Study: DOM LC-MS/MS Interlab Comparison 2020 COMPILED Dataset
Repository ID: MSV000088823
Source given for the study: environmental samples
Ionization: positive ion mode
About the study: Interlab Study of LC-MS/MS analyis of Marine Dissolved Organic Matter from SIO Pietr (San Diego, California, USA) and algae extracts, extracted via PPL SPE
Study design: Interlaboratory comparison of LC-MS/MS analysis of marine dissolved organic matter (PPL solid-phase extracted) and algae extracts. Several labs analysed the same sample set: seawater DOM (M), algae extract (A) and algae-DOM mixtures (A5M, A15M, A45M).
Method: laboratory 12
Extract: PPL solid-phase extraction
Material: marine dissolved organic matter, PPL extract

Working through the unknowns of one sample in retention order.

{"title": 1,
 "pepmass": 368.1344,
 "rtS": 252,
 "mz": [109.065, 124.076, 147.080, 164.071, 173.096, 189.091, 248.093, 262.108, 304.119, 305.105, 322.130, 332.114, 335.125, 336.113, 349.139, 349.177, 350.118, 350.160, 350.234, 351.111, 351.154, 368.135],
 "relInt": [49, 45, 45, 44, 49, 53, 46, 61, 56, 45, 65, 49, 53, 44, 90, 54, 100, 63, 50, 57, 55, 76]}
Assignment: Composition C17H22NO8+; not identified further. A better scan would help confirm this. Confidence 0.92.
Peak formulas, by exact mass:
- 109.065 C7H9O+
- 124.076 C7H10NO+
- 147.080 C10H11O+
- 164.071 C9H10NO2+
- 173.096 C12H13O+
- 189.091 C12H13O2+
- 248.093 C13H14NO4+
- 262.108 C14H16NO4+
- 304.119 C16H18NO5+ (loss of CH2O2 + H2O)
- 322.130 C16H20NO6+ (loss of CH2O2)
- 332.114 C17H18NO6+ (loss of 2 H2O)
- 368.135 precursor

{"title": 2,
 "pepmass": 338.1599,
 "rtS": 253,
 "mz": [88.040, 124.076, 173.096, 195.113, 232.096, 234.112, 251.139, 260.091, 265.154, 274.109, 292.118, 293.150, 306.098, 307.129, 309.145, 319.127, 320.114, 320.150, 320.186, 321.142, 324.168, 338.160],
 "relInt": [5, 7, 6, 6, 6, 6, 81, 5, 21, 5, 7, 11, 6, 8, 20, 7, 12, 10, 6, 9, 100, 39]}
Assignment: Tentative composition C17H24NO6+.

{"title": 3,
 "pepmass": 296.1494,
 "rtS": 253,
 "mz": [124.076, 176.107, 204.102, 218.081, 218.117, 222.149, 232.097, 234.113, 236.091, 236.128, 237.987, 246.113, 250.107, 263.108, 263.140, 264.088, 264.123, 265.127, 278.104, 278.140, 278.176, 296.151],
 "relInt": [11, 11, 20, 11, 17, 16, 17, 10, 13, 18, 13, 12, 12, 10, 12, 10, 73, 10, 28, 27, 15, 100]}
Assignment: Likely formula C15H21NO5 ([M+H]+, ion C15H22NO5+).

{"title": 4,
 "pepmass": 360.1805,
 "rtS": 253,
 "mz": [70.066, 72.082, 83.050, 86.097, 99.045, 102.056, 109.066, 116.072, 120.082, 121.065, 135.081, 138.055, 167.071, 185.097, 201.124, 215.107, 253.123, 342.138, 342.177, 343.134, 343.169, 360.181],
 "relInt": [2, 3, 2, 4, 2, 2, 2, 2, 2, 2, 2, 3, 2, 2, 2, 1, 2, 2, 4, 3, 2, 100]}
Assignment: Tentative composition C20H26NO5+. A better scan would help confirm this. Confidence 0.82.
Peak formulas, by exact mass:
- 70.066 C4H8N+
- 72.082 C4H10N+
- 83.050 C5H7O+
- 86.097 C5H12N+
- 99.045 C5H7O2+
- 102.056 C4H8NO2+
- 109.066 C7H9O+
- 116.072 C5H10NO2+
- 120.082 C8H10N+
- 121.065 C8H9O+
- 135.081 C9H11O+
- 138.055 C7H8NO2+
- 167.071 C9H11O3+
- 185.097 C13H13O+
- 215.107 C14H15O2+
- 253.123 C17H17O2+
- 360.181 precursor

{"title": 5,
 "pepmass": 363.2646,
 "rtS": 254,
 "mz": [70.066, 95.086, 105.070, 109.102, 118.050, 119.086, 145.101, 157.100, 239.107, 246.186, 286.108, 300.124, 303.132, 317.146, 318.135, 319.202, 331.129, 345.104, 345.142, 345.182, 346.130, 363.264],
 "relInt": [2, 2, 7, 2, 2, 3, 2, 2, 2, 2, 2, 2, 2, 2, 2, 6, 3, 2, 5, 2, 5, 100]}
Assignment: By mass alone: 145.101 C11H13+, 119.086 C9H11+, 118.050 C4H8NO3+, 109.102 C8H13+, 105.070 C8H9+, 95.086 C7H11+. No confident formula. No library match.

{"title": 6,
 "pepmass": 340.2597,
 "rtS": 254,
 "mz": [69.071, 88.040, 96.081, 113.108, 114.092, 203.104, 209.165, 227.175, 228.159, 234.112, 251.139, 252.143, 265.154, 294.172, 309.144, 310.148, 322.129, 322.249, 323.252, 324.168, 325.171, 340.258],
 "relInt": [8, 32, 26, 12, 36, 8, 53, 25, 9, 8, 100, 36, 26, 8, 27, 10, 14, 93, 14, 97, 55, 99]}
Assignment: Tentative composition C18H34N3O3+. A better scan would help confirm this.

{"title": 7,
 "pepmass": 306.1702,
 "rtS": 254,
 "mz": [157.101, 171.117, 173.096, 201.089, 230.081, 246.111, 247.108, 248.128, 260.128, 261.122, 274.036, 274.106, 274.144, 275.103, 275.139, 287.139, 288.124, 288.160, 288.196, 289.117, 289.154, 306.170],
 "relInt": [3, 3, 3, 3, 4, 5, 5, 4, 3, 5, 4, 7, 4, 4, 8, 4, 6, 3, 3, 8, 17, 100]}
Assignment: Composition C17H24NO4+; not identified further. A better scan would help confirm this.

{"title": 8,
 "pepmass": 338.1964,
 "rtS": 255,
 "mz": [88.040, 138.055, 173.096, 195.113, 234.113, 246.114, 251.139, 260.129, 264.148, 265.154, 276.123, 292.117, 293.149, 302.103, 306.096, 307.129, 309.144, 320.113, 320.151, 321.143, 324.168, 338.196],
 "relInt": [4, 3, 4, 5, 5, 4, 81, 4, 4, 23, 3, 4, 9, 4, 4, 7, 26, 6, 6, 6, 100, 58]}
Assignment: Tentative composition C18H28NO5+. This ion alone may not settle the call. Much of the strong signal is not assigned to this ion.

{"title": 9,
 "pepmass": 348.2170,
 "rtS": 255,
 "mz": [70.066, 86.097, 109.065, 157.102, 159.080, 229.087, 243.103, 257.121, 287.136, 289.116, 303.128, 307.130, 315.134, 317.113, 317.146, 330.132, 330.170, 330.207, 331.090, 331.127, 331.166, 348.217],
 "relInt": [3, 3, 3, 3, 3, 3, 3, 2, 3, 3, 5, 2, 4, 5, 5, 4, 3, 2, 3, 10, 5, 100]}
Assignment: Tentative composition C20H30NO4+.

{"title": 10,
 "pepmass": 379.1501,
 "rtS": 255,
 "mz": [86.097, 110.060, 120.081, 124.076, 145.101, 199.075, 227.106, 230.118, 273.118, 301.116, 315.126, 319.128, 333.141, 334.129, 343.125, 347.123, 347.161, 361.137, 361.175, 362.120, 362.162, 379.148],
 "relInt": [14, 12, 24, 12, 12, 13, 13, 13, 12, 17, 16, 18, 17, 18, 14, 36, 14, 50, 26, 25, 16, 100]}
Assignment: Neutral losses: CH3NO to 334.129. By mass alone: 145.101 C11H13+, 124.076 C7H10NO+, 120.081 C8H10N+, 110.060 C6H8NO+, 86.097 C5H12N+. Often a marker: 120.081 (phenylalanine immonium), 86.097 (leucine or isoleucine immonium); isomers are possible. No confident formula. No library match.

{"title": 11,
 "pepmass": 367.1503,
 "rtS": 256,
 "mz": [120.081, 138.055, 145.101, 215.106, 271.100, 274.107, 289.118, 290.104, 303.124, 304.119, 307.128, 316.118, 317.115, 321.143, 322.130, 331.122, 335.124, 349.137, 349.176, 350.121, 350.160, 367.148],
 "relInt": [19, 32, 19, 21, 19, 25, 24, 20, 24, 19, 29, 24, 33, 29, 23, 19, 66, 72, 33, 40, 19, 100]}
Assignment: Likely formula C17H22N2O7 ([M+H]+, ion C17H23N2O7+). A better scan would help confirm this. Confidence 0.74.
Peak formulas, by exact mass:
- 120.081 C8H10N+
- 138.055 C7H8NO2+
- 145.101 C11H13+
- 274.107 C15H16NO4+ (loss of C2H7NO3)
- 289.118 C15H17N2O4+ (loss of C2H6O3)
- 290.104 C15H16NO5+ (loss of C2H7NO2)
- 304.119 C16H18NO5+ (loss of CH5NO2)
- 317.115 C16H17N2O5+ (loss of CH6O2)
- 322.130 C16H20NO6+ (loss of CH3NO)
- 335.124 C16H19N2O6+ (loss of CH4O)
- 367.148 precursor

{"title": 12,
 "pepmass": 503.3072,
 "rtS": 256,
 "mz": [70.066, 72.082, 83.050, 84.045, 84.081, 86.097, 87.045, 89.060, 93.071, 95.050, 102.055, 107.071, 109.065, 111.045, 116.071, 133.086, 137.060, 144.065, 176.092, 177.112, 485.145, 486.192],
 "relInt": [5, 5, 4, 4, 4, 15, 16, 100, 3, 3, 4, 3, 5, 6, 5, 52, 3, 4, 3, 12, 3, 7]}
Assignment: By mass alone: 111.045 C6H7O2+, 89.060 C4H9O2+, 87.045 C4H7O2+, 86.097 C5H12N+, 70.066 C4H8N+. Often a marker: 89.060 (polyethylene glycol unit); isomers are possible. No confident formula. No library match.

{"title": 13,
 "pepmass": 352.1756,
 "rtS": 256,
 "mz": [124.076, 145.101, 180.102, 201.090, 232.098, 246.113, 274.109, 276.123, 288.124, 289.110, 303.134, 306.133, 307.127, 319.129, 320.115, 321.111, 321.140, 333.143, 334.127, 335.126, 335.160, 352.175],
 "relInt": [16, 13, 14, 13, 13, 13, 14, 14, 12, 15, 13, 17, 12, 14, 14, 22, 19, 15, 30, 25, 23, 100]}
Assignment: Tentative composition C18H26NO6+. Confidence 0.66.
Possible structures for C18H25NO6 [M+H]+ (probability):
- Retrorsine, CC=C1CC(C)C(O)(CO)C(=O)OCC2=CCN3CCC(OC1=O)C23: 0.24
- CC=C1CC(CO)C(C)(O)C(=O)OCC2=CCN3CCC(OC1=O)C23: 0.07
- Senecionine N-oxide, CC=C1CC(C)C(C)(O)C(=O)OCC2=CC[N+]3([O-])CCC(OC1=O)C23: 0.05
- something else: 0.64
Peak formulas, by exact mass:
- 124.076 C7H10NO+
- 145.101 C11H13+
- 180.102 C10H14NO2+
- 232.098 C13H14NO3+
- 246.113 C14H16NO3+
- 274.109 C15H16NO4+ (loss of C3H10O2)
- 288.124 C16H18NO4+ (loss of C2H8O2)
- 306.133 C16H20NO5+ (loss of C2H6O)
- 352.175 precursor

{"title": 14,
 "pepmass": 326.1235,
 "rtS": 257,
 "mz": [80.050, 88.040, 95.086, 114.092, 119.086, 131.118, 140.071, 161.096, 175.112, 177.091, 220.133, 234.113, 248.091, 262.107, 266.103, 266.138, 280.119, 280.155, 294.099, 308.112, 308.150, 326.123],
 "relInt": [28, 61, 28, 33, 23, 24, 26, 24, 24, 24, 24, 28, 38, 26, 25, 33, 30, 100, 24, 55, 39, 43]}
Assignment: Likely formula C15H19NO7 ([M+H]+, ion C15H20NO7+). Confidence 0.86.
Possible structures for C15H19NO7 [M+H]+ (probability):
- O=C(O)CCCC(NC(Cc1ccc(O)cc1)C(=O)O)C(=O)O: 0.10
- something else: 0.90
Peak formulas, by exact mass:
- 80.050 C5H6N+
- 88.040 C3H6NO2+
- 95.086 C7H11+
- 114.092 C6H12NO+
- 119.086 C9H11+
- 140.071 C7H10NO2+
- 161.096 C11H13O+
- 175.112 C12H15O+
- 177.091 C11H13O2+
- 234.113 C13H16NO3+ (loss of C2H4O4)
- 266.103 C13H16NO5+ (loss of C2H4O2)
- 280.119 C14H18NO5+ (loss of CH2O2)
- 294.099 C14H16NO6+ (loss of CH4O)
- 326.123 precursor

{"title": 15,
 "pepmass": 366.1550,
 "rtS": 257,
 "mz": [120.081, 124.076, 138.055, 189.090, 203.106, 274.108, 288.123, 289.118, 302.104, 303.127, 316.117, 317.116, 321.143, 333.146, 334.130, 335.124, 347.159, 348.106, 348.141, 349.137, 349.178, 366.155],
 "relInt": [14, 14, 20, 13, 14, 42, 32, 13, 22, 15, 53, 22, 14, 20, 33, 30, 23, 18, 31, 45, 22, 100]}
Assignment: Likely formula C18H23NO7 ([M+H]+, ion C18H24NO7+).

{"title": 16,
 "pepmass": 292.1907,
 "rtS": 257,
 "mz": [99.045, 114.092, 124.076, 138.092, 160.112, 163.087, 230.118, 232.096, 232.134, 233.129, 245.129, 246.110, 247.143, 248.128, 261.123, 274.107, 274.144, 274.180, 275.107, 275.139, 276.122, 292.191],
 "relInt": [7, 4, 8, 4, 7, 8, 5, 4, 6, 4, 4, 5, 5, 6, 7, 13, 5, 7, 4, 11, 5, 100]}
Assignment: Tentative composition C17H26NO3+. This ion alone may not settle the call.

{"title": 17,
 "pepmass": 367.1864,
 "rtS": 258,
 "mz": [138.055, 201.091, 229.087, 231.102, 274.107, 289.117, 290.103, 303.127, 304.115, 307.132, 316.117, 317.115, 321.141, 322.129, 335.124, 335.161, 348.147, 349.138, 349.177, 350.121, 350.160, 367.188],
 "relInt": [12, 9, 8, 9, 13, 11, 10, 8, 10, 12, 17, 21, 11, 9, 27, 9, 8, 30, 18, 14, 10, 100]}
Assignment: Tentative composition C18H27N2O6+. Confidence 0.56.
Peak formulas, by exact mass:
- 138.055 C7H8NO2+
- 201.091 C13H13O2+
- 231.102 C14H15O3+
- 290.103 C15H16NO5+ (loss of C3H11NO)
- 322.129 C16H20NO6+ (loss of C2H7N)
- 335.161 C17H23N2O5+ (loss of CH4O)
- 349.177 C18H25N2O5+ (loss of H2O)
- 350.160 C18H24NO6+ (loss of NH3)
- 367.188 precursor

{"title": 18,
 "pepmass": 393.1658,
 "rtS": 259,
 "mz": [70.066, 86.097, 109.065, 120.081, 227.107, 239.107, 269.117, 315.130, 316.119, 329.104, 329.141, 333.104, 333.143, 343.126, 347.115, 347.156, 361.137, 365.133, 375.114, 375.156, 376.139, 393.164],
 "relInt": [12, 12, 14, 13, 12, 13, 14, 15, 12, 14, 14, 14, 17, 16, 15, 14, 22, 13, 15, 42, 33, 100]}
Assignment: Neutral losses: H2O to 375.156. By mass alone: 120.081 C8H10N+, 109.065 C7H9O+, 86.097 C5H12N+. Often a marker: 120.081 (phenylalanine immonium), 86.097 (leucine or isoleucine immonium); isomers are possible. No confident formula. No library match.

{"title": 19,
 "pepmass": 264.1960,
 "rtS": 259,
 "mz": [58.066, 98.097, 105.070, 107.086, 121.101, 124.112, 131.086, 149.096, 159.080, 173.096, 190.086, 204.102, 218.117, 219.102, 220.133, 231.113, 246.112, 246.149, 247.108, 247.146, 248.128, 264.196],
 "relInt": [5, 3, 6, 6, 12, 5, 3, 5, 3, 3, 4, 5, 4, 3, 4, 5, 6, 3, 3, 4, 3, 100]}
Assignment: Composition C16H26NO2+; not identified further.

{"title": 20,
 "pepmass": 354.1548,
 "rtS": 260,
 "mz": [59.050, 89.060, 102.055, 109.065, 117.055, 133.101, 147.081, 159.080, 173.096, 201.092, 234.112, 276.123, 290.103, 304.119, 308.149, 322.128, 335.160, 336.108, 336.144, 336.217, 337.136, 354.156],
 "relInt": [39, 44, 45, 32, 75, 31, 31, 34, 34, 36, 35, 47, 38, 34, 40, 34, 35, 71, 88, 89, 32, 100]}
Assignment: Composition C17H24NO7+; not identified further. Confidence 1.00.
Peak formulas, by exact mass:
- 59.050 C3H7O+
- 89.060 C4H9O2+
- 102.055 C4H8NO2+
- 109.065 C7H9O+
- 117.055 C5H9O3+
- 147.081 C10H11O+
- 159.080 C11H11O+
- 173.096 C12H13O+
- 201.092 C13H13O2+
- 234.112 C13H16NO3+
- 276.123 C15H18NO4+ (loss of C2H6O3)
- 290.103 C15H16NO5+ (loss of C2H8O2)
- 304.119 C16H18NO5+ (loss of CH6O2)
- 308.149 C16H22NO5+ (loss of CH2O2)
- 336.144 C17H22NO6+ (loss of H2O)
- 354.156 precursor

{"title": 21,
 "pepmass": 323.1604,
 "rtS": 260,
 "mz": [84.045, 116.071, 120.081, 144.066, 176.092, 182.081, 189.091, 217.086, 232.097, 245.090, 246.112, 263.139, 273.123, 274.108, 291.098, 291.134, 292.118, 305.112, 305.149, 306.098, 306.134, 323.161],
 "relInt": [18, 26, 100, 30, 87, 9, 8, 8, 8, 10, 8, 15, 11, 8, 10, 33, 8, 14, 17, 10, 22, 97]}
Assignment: Tentatively COC(=O)CCC(NC(=O)C(N)Cc1ccccc1)C(=O)OC or a related isomer (C16H22N2O5, [M+H]+). Likely class: Carboxylic acids and derivatives. Confidence 0.52.
Possible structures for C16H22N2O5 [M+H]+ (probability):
- COC(=O)CCC(NC(=O)C(N)Cc1ccccc1)C(=O)OC: 0.50
- something else: 0.50
Peak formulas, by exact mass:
- 84.045 C4H6NO+
- 116.071 C5H10NO2+
- 120.081 C8H10N+
- 144.066 C6H10NO3+
- 176.092 C7H14NO4+
- 182.081 C9H12NO3+
- 189.091 C12H13O2+
- 217.086 C13H13O3+
- 232.097 C13H14NO3+ (loss of C3H9NO2)
- 263.139 C14H19N2O3+ (loss of C2H4O2)
- 274.108 C15H16NO4+ (loss of CH7NO)
- 291.134 C15H19N2O4+ (loss of CH4O)
- 292.118 C15H18NO5+ (loss of CH5N)
- 306.134 C16H20NO5+ (loss of NH3)
- 323.161 precursor

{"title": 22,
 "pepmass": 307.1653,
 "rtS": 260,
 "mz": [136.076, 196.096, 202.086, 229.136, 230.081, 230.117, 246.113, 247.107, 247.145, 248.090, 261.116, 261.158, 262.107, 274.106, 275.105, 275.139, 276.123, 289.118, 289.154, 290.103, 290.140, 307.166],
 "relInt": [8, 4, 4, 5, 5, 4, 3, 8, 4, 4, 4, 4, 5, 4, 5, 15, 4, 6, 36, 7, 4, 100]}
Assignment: Composition C16H23N2O4+; not identified further. A better scan would help confirm this.
